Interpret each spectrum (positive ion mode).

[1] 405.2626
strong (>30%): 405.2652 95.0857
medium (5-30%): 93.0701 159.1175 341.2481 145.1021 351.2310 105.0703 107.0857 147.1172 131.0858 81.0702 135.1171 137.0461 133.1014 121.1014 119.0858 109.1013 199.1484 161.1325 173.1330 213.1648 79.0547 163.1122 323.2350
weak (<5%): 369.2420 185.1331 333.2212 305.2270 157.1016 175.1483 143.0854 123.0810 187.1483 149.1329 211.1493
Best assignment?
Ion C24H37O5+, likely [M+H]+ of C24H36O5; structure open. Eluted at 290 s.
Annotated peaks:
  405.2652: precursor
  369.2420: C24H33O3+ (2 H2O lost)
  351.2310: C24H31O2+ (3 H2O lost)
  341.2481: C23H33O2+ (CH2O2 + H2O lost)
  333.2212: C24H29O+ (H8O4 lost)
  305.2270: C23H29+
  213.1648: C16H21+
  211.1493: C16H19+
  199.1484: C15H19+
  187.1483: C14H19+
  185.1331: C14H17+
  175.1483: C13H19+
  173.1330: C13H17+
  163.1122: C11H15O+
  161.1325: C12H17+
  159.1175: C12H15+
  157.1016: C12H13+
  149.1329: C11H17+
  147.1172: C11H15+
  145.1021: C11H13+
  143.0854: C11H11+
  135.1171: C10H15+
  133.1014: C10H13+
  131.0858: C10H11+
  123.0810: C8H11O+
  121.1014: C9H13+
  119.0858: C9H11+
  109.1013: C8H13+
  107.0857: C8H11+
  105.0703: C8H9+
  95.0857: C7H11+
  93.0701: C7H9+
  81.0702: C6H9+
  79.0547: C6H7+
Ranked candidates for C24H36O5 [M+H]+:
  6,7-diketolithocholic acid, CC(CCC(=O)O)C1CCC2C3C(=O)C(=O)C4CC(O)CCC4(C)C3CCC12C, p=0.05
  CC(CCC(=O)O)C1CCC2C3CCC4CC(O)C(=O)C(=O)C4(C)C3CCC12C, p=0.04
  2beta,3beta-Dihydroxy-6-oxo-5alpha-chol-7-en-24-oic acid, CC(CCC(=O)O)C1CCC2C3=CC(=O)C4CC(O)C(O)CC4(C)C3CCC21C, p=0.04
  none of these, p=0.87

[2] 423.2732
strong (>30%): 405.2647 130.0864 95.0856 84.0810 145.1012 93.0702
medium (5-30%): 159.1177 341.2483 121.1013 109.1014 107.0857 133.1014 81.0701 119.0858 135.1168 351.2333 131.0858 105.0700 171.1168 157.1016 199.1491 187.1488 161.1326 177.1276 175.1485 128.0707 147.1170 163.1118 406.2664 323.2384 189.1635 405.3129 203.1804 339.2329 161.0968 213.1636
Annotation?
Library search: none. No confident formula. Small ions: 171.1168 C13H15+, 163.1118 C11H15O+, 161.1326 C12H17+, 157.1016 C12H13+, 147.1170 C11H15+, 145.1012 C11H13+, 135.1168 C10H15+, 133.1014 C10H13+, 131.0858 C10H11+, 130.0864 C6H12NO2+, 128.0707 C6H10NO2+, 121.1013 C9H13+, 119.0858 C9H11+, 109.1014 C8H13+, 107.0857 C8H11+, 105.0700 C8H9+, 95.0856 C7H11+, 93.0702 C7H9+, 84.0810 C5H10N+, 81.0701 C6H9+. Possible markers: 84.0810 (lysine or pipecolate immonium). Eluted at 292 s.

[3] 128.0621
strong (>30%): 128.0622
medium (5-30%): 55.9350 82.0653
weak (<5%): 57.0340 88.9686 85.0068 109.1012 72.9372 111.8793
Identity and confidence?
Reads as inorganic or metal-containing ion. This scan alone may not settle the call. Eluted at 292 s.

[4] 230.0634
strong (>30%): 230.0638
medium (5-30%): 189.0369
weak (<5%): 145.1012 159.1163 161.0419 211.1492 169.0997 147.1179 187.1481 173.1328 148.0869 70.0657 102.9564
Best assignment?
Best ion formula, uncertain: C13H12NOS+. This scan alone may not settle the call. Eluted at 294 s.
Annotated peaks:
  230.0638: precursor
  189.0369: C11H9OS+ (C2H3N lost)
  161.0419: C10H9S+ (C3H3NO lost)

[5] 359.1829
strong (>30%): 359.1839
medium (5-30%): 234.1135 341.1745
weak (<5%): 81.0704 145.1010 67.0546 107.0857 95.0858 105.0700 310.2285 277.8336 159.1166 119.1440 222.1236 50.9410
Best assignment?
Best ion formula, uncertain: C19H28NaO5+. Eluted at 296 s.

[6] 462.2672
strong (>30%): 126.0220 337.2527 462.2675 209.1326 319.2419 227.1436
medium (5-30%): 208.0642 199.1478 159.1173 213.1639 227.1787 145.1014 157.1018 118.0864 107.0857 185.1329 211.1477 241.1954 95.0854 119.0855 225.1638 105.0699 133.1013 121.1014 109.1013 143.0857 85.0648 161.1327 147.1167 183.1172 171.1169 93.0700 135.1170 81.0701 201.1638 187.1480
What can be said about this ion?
Best ion formula, uncertain: C26H40NO4S+. Eluted at 300 s.
Annotated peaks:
  462.2675: precursor
  337.2527: C24H33O+
  319.2419: C24H31+
  241.1954: C18H25+
  227.1787: C17H23+
  227.1436: C16H19O+
  225.1638: C17H21+
  213.1639: C16H21+
  211.1477: C16H19+
  209.1326: C16H17+
  208.0642: C7H14NO4S+
  201.1638: C15H21+
  199.1478: C15H19+
  187.1480: C14H19+
  185.1329: C14H17+
  183.1172: C14H15+
  171.1169: C13H15+
  161.1327: C12H17+
  159.1173: C12H15+
  157.1018: C12H13+
  147.1167: C11H15+
  145.1014: C11H13+
  143.0857: C11H11+
  135.1170: C10H15+
  133.1013: C10H13+
  126.0220: C2H8NO3S+
  121.1014: C9H13+
  119.0855: C9H11+
  118.0864: C5H12NO2+
  109.1013: C8H13+
  107.0857: C8H11+
  105.0699: C8H9+
  95.0854: C7H11+
  93.0700: C7H9+
  85.0648: C5H9O+
  81.0701: C6H9+

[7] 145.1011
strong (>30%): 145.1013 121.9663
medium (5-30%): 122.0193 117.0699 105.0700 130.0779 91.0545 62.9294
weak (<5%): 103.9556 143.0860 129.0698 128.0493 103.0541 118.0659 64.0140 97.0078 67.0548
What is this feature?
Composition C11H13+; not identified further. This scan alone may not settle the call. Eluted at 302 s.

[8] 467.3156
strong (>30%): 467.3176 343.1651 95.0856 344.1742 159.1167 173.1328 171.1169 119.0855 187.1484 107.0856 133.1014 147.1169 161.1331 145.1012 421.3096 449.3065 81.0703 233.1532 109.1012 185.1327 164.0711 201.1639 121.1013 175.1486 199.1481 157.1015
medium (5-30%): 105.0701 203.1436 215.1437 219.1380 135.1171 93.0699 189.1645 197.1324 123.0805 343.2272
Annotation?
Best ion formula, uncertain: C30H43O4+. Eluted at 304 s.
Annotated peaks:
  467.3176: precursor
  449.3065: C30H41O3+ (H2O lost)
  421.3096: C29H41O2+ (CH2O2 lost)
  343.2272: C22H31O3+
  233.1532: C15H21O2+
  219.1380: C14H19O2+
  215.1437: C15H19O+
  203.1436: C14H19O+
  201.1639: C15H21+
  199.1481: C15H19+
  197.1324: C15H17+
  189.1645: C14H21+
  187.1484: C14H19+
  185.1327: C14H17+
  175.1486: C13H19+
  173.1328: C13H17+
  171.1169: C13H15+
  161.1331: C12H17+
  159.1167: C12H15+
  157.1015: C12H13+
  147.1169: C11H15+
  145.1012: C11H13+
  135.1171: C10H15+
  133.1014: C10H13+
  123.0805: C8H11O+
  121.1013: C9H13+
  119.0855: C9H11+
  109.1012: C8H13+
  107.0856: C8H11+
  105.0701: C8H9+
  95.0856: C7H11+
  93.0699: C7H9+
  81.0703: C6H9+

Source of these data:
Organism: Mus musculus
MS platform: Q Exactive
Study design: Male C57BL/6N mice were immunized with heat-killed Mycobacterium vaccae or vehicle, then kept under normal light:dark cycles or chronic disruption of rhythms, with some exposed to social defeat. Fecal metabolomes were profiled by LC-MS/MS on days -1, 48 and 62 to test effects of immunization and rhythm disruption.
Run details: material: feces; strain: C57BL/6N; method: C18 reverse phase, positive mode, Q Exactive; setting: chronic disruption of rhythms; latitude and longitude as deposited: 40.10 N, 107.25 W; treatment: vehicle (borate-buffered saline); time: day 62; social defeat: SHC
Data set: ONR Primary - Stool
Accession: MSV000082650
